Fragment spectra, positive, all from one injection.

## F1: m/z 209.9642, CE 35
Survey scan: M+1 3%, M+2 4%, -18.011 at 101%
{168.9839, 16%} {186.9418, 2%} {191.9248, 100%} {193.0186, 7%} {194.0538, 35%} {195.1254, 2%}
Likely inorganic or metal-containing ion. This scan alone may not settle the call. RT 640 s.

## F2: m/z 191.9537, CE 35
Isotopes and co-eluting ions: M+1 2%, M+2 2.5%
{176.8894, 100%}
Likely inorganic or metal-containing ion. This scan alone may not settle the call. RT 651 s.

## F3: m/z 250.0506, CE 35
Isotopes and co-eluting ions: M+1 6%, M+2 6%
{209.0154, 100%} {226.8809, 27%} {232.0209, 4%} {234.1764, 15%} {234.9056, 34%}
Likely inorganic or metal-containing ion. This scan alone may not settle the call. RT 649 s.

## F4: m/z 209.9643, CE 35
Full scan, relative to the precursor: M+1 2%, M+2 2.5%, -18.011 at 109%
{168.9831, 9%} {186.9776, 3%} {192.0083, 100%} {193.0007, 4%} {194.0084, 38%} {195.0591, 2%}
Likely inorganic or metal-containing ion. This scan alone may not settle the call. RT 649 s.

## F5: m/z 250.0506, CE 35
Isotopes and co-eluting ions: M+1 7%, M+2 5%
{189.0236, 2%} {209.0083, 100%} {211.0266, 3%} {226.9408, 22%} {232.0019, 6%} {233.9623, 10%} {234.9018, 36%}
Likely inorganic or metal-containing ion. This scan alone may not settle the call. RT 639 s.

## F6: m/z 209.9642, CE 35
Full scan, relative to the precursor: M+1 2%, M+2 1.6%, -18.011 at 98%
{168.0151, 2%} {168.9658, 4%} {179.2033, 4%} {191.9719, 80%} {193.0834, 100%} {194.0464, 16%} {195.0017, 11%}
Likely inorganic or metal-containing ion. This scan alone may not settle the call. RT 643 s.

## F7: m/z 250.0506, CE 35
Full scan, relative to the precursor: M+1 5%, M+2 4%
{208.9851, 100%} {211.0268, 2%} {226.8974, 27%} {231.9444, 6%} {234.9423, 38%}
Likely inorganic or metal-containing ion. RT 644 s.

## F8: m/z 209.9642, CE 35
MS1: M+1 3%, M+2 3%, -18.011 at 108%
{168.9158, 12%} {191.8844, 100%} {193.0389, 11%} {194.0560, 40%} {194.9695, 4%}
Likely inorganic or metal-containing ion. This scan alone may not settle the call. RT 636 s.

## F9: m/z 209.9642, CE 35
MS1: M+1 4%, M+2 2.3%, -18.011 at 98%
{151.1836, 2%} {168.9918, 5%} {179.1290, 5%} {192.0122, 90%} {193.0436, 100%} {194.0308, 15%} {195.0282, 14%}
Likely inorganic or metal-containing ion. This scan alone may not settle the call. RT 637 s.

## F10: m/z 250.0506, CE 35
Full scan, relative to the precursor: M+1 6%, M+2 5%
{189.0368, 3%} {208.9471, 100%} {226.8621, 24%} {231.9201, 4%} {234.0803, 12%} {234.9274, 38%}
Likely inorganic or metal-containing ion. RT 641 s.

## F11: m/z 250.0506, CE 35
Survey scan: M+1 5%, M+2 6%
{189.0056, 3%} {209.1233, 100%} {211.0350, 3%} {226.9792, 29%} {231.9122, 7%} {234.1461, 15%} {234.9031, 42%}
Likely inorganic or metal-containing ion. This scan alone may not settle the call. RT 636 s.

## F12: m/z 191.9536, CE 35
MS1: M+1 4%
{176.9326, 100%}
Likely inorganic or metal-containing ion. This scan alone may not settle the call. RT 653 s.

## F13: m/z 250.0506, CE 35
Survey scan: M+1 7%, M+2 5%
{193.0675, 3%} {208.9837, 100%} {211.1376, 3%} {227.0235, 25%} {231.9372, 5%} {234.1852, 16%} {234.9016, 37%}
Likely inorganic or metal-containing ion. This scan alone may not settle the call. RT 646 s.

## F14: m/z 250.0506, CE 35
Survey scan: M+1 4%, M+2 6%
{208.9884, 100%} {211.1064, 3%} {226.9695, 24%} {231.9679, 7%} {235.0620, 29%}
Likely inorganic or metal-containing ion. This scan alone may not settle the call. RT 633 s.

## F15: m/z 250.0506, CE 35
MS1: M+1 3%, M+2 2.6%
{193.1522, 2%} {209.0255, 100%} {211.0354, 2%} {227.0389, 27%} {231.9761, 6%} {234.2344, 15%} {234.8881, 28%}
Likely inorganic or metal-containing ion. This scan alone may not settle the call. RT 652 s.

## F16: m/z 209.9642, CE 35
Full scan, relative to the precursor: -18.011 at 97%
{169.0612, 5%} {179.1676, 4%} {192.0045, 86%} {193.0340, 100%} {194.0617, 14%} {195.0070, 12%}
Likely inorganic or metal-containing ion. This scan alone may not settle the call. RT 645 s.

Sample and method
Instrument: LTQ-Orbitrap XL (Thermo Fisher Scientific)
This injection: a blank or control run
Study: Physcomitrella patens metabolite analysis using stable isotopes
